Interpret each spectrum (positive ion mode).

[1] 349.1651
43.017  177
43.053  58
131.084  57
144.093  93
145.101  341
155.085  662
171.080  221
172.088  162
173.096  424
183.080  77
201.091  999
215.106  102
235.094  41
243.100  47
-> Tentative composition C19H25O6+. Retention time: 155 s.
Peak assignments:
- 43.017 C2H3O+
- 43.053 C3H7+
- 145.101 C11H13+
- 155.085 C12H11+
- 171.080 C12H11O+
- 172.088 C12H12O+•
- 173.096 C12H13O+
- 183.080 C13H11O+
- 201.091 C13H13O2+
- 215.106 C14H15O2+
- 235.094 C13H15O4+
- 243.100 C15H15O3+

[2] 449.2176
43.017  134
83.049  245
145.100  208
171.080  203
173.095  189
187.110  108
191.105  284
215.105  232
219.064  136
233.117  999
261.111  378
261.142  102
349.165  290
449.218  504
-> Likely formula C24H32O8 ([M+H]+, ion C24H33O8+). Retention time: 156 s.
Peak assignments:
- 43.017 C2H3O+
- 83.049 C5H7O+
- 145.100 C11H13+
- 171.080 C12H11O+
- 173.095 C12H13O+
- 187.110 C13H15O+
- 191.105 C12H15O2+
- 215.105 C14H15O2+
- 219.064 C12H11O4+
- 233.117 C14H17O3+
- 261.111 C15H17O4+
- 349.165 C19H25O6+
- 449.218 C24H33O8+ (precursor)

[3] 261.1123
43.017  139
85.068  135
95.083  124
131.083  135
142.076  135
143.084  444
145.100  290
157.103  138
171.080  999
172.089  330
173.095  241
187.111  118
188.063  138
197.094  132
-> The ion is C15H17O4+. This scan alone may not settle the call. Retention time: 157 s.
Candidates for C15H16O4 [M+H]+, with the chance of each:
- 3,4-epoxydehydroleucodin, C=C1C(=O)OC2C1CCC(C)=C1C(=O)C3OC3(C)C12 (12%)
- something else (88%)
Peak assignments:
- 43.017 C2H3O+
- 142.076 C11H10+•
- 145.100 C11H13+
- 171.080 C12H11O+ loss of C3H6O3
- 173.095 C12H13O+ loss of C3H4O3
- 187.111 C13H15O+ loss of C2H2O3

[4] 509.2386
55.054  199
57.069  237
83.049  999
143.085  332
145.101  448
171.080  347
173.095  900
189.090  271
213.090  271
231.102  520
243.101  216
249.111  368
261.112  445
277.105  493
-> Likely formula C26H36O10 ([M+H]+, ion C26H37O10+). Retention time: 157 s.
Peak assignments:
- 55.054 C4H7+
- 57.069 C4H9+
- 83.049 C5H7O+
- 143.085 C11H11+
- 145.101 C11H13+
- 171.080 C12H11O+
- 173.095 C12H13O+
- 189.090 C12H13O2+
- 213.090 C14H13O2+
- 231.102 C14H15O3+
- 243.101 C15H15O3+
- 249.111 C14H17O4+
- 261.112 C15H17O4+
- 277.105 C15H17O5+

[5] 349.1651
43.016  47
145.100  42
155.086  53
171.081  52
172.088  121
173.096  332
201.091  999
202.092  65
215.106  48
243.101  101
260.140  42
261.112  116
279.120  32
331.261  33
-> Tentative composition C19H25O6+. Retention time: 158 s.
Peak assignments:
- 155.086 C12H11+
- 171.081 C12H11O+
- 172.088 C12H12O+•
- 173.096 C12H13O+
- 201.091 C13H13O2+
- 215.106 C14H15O2+
- 243.101 C15H15O3+
- 261.112 C15H17O4+ loss of C4H8O2

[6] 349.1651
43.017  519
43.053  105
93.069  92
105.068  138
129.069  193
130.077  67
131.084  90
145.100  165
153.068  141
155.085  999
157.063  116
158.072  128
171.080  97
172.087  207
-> The ion is C19H25O6+. This scan alone may not settle the call. Retention time: 158 s.
Peak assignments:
- 43.017 C2H3O+
- 43.053 C3H7+
- 93.069 C7H9+
- 129.069 C10H9+
- 145.100 C11H13+
- 153.068 C12H9+
- 155.085 C12H11+
- 157.063 C11H9O+
- 158.072 C11H10O+•
- 171.080 C12H11O+
- 172.087 C12H12O+•

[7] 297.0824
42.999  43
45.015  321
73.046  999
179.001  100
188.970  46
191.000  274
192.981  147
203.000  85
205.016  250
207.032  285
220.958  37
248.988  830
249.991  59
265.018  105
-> Reads as siloxane background ion. Retention time: 159 s.

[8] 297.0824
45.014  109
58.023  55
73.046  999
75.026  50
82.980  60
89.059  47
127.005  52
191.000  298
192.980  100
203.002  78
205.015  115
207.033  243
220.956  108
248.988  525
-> Reads as siloxane background ion. Retention time: 160 s.

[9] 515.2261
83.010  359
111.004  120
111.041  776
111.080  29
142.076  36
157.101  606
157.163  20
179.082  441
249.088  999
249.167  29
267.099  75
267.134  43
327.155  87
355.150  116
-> Tentative composition C26H36NaO9+. This ion alone may not settle the call. Retention time: 161 s.
Peak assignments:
- 83.010 C2H4NaO2+
- 111.004 C3H4NaO3+
- 111.041 C4H8NaO2+
- 157.101 C12H13+
- 267.134 C16H20NaO2+
- 327.155 C18H24NaO4+
- 355.150 C19H24NaO5+

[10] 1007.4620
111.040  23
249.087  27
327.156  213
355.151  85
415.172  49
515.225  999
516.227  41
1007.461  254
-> Tentative composition C52H72NaO18+. Retention time: 161 s.

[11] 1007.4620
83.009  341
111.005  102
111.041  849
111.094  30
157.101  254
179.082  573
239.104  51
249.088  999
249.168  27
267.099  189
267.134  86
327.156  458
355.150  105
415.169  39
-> Tentative composition C52H72NaO18+. This scan alone may not settle the call. Retention time: 161 s.
Peak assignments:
- 83.009 C2H4NaO2+
- 111.005 C3H4NaO3+
- 111.041 C4H8NaO2+
- 157.101 C12H13+
- 267.134 C16H20NaO2+

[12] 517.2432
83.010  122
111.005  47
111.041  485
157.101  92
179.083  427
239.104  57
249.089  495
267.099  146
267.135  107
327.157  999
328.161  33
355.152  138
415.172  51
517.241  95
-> Tentative composition C28H37O9+. This scan alone may not settle the call. Retention time: 163 s.
Peak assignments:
- 157.101 C12H13+
- 249.089 C17H13O2+
- 267.099 C17H15O3+
- 327.157 C20H23O4+
- 355.152 C21H23O5+
- 415.172 C23H27O7+
- 517.241 C28H37O9+ (precursor)

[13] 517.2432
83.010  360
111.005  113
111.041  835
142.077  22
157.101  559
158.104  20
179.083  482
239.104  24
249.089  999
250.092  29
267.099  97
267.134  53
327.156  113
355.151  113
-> Likely formula C26H38O9 ([M+Na]+, ion C26H38NaO9+). This ion alone may not settle the call. Retention time: 164 s.
Peak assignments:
- 83.010 C2H4NaO2+
- 111.005 C3H4NaO3+
- 111.041 C4H8NaO2+
- 157.101 C12H13+
- 267.134 C16H20NaO2+
- 355.151 C19H24NaO5+

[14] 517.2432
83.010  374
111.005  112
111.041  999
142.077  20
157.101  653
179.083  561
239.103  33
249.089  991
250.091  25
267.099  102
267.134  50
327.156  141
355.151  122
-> Likely formula C26H38O9 ([M+Na]+, ion C26H38NaO9+). This ion alone may not settle the call. Retention time: 167 s.
Peak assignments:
- 83.010 C2H4NaO2+
- 111.005 C3H4NaO3+
- 111.041 C4H8NaO2+
- 157.101 C12H13+
- 267.134 C16H20NaO2+
- 327.156 C18H24NaO4+
- 355.151 C19H24NaO5+

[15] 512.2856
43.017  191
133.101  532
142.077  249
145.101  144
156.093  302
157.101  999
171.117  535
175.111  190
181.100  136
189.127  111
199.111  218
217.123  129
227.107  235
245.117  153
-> Likely formula C26H38O9 ([M+NH4]+, ion C26H42NO9+). Retention time: 168 s.
Peak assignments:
- 43.017 C2H3O+
- 133.101 C10H13+
- 142.077 C11H10+•
- 145.101 C11H13+
- 156.093 C12H12+•
- 157.101 C12H13+
- 171.117 C13H15+
- 175.111 C12H15O+
- 181.100 C14H13+
- 189.127 C13H17O+
- 199.111 C14H15O+
- 217.123 C14H17O2+
- 227.107 C15H15O2+
- 245.117 C15H17O3+

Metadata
Source: Thapsia garganica
Preparation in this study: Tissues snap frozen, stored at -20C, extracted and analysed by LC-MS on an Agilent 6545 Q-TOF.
Data set: Thapsia Chemical Defense
Tags: Thapsia, Chemical defense, Thapsigargin, Nortrilobolide
MassIVE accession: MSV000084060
